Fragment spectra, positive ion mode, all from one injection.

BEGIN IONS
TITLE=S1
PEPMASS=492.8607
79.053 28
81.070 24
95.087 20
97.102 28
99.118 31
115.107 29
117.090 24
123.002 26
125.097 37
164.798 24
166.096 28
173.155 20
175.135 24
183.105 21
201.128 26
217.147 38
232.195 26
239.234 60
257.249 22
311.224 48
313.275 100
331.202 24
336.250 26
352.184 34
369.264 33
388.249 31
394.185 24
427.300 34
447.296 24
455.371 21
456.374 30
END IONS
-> By mass alone: 173.155 C10H21O2+, 125.097 C8H13O+, 97.102 C7H13+, 81.070 C6H9+. Formula: undetermined. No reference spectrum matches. Elutes at 7.8 min.

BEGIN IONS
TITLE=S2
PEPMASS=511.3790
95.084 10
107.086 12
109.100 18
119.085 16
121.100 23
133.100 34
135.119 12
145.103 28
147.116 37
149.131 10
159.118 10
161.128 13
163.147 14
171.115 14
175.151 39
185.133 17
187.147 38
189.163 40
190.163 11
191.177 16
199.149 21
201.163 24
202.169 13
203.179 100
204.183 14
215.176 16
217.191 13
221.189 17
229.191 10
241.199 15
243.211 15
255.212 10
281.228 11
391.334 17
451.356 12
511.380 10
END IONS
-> Best ion formula, uncertain: C33H51O4+. A better scan would help confirm this. Elutes at 7.9 min.

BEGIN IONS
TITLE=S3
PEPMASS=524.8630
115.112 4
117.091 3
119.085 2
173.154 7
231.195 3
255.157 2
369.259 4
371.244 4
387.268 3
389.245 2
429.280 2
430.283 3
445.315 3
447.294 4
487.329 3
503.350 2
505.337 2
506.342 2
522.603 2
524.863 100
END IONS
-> By mass alone: 119.085 C9H11+, 115.112 C7H15O+. Formula: undetermined. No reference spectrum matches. Elutes at 8.0 min.

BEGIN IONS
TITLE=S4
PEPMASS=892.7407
117.092 5 C6H13O2+
283.262 97 C18H35O2+
284.266 26
309.278 8 C20H37O2+
311.293 100 C20H39O2+
312.296 29
313.293 4
892.738 15 precursor
END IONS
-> Likely CCCCCCCCCCCCCCCCCC(=O)OCCOCCOCCOCCOCCOCCOCCOCCOC(=O)CCCCCCCCCCCCCCC or a close isomer (C50H98O11, [M+NH4]+). Elutes at 9.8 min.
Structure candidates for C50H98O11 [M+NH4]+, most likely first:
- 0.72 CCCCCCCCCCCCCCCCCC(=O)OCCOCCOCCOCCOCCOCCOCCOCCOC(=O)CCCCCCCCCCCCCCC
- 0.28 other

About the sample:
Source: Homo sapiens
Mass spectrometer: maXis
Study design: Skin swab metabolomics from transplant recipients on immunosuppressant therapy. Swabs were taken from face, hand and axilla at two visits (clinic ). The design supports comparing body sites within the same subjects.
Extract: methanol 100%
Material: hand skin swab
Clinical group: transplant recipients, chronic illness
Method: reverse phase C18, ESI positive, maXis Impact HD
Time: lab visit
Side: Right
Treatment: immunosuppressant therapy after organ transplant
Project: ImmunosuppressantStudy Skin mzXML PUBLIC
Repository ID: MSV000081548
